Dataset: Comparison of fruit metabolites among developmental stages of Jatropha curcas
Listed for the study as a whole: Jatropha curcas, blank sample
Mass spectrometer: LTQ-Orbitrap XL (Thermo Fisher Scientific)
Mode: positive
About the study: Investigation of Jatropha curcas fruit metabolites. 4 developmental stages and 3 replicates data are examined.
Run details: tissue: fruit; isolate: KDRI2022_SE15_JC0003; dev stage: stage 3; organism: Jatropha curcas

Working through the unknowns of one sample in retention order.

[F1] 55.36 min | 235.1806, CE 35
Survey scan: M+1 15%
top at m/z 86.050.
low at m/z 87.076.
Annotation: Ion formula probably C14H23N2O+. Some main peaks are unassigned, so the spectrum may be mixed.

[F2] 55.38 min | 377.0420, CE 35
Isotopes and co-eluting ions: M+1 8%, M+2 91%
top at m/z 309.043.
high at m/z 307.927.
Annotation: Likely inorganic or metal-containing ion. A better scan would help confirm this. Confidence 0.78.

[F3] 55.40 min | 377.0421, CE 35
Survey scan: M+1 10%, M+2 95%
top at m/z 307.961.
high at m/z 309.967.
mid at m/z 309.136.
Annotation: Likely inorganic or metal-containing ion. Confidence 0.80.

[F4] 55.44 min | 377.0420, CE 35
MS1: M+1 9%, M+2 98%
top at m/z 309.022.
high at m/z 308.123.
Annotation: Likely inorganic or metal-containing ion. A better scan would help confirm this. Confidence 0.78.

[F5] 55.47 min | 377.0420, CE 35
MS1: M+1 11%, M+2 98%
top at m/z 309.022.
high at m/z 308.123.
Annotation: Likely inorganic or metal-containing ion. A better scan would help confirm this. Confidence 0.78.

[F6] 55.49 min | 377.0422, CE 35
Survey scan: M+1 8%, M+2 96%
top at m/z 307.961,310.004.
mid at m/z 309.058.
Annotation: Likely inorganic or metal-containing ion. A better scan would help confirm this. Confidence 0.78.

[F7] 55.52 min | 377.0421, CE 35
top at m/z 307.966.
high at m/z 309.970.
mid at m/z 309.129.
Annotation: Likely inorganic or metal-containing ion. Confidence 0.80.

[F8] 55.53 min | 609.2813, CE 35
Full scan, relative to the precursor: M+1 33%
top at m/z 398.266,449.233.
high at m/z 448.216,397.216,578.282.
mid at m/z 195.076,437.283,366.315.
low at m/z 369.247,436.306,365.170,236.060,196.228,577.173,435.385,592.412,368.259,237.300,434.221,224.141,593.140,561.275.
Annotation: Ion formula probably C33H41N2O9+. A better scan would help confirm this. Confidence 0.88.

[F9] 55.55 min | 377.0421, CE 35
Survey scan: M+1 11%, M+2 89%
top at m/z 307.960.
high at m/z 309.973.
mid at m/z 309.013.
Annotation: Likely inorganic or metal-containing ion. A better scan would help confirm this. Confidence 0.78.

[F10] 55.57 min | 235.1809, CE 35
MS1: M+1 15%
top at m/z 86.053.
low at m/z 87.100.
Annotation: Ion formula probably C14H23N2O+. Some main peaks are unassigned, so the spectrum may be mixed.

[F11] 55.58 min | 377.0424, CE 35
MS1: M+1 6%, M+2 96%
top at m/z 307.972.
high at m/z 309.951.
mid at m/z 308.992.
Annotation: Likely inorganic or metal-containing ion. A better scan would help confirm this. Confidence 0.78.

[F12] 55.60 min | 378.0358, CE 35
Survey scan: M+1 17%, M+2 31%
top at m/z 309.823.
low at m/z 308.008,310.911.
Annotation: Likely inorganic or metal-containing ion. A better scan would help confirm this. Confidence 0.78.

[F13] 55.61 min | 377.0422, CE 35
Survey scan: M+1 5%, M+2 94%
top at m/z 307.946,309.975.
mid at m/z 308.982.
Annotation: Likely inorganic or metal-containing ion. Confidence 0.80.

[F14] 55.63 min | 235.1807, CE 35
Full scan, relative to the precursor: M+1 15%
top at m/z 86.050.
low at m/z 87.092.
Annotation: Ion formula probably C14H23N2O+. Some main peaks are unassigned, so the spectrum may be mixed.

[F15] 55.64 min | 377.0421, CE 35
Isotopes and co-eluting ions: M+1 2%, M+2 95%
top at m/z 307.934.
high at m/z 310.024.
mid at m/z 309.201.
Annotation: Likely inorganic or metal-containing ion. A better scan would help confirm this. Confidence 0.78.

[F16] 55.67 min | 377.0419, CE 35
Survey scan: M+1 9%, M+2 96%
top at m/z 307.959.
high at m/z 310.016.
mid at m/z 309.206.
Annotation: Likely inorganic or metal-containing ion. A better scan would help confirm this. Confidence 0.78.

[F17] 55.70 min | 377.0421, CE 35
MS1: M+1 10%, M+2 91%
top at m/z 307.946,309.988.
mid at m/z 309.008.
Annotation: Likely inorganic or metal-containing ion. A better scan would help confirm this. Confidence 0.78.

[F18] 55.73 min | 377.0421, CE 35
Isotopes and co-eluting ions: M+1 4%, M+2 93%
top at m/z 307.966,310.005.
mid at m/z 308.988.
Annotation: Likely inorganic or metal-containing ion. A better scan would help confirm this. Confidence 0.78.

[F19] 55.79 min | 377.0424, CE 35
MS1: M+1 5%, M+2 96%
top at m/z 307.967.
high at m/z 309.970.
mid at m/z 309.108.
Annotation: Likely inorganic or metal-containing ion. Confidence 0.80.

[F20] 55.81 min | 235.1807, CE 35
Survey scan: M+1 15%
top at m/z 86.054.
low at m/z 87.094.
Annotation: Ion formula probably C14H23N2O+. Some main peaks are unassigned, so the spectrum may be mixed.

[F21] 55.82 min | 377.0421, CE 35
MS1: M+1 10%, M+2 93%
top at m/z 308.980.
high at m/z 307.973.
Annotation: Likely inorganic or metal-containing ion. A better scan would help confirm this. Confidence 0.78.

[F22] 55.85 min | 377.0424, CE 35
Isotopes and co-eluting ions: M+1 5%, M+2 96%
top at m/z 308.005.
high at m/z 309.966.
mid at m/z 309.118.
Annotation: Likely inorganic or metal-containing ion. A better scan would help confirm this. Confidence 0.78.
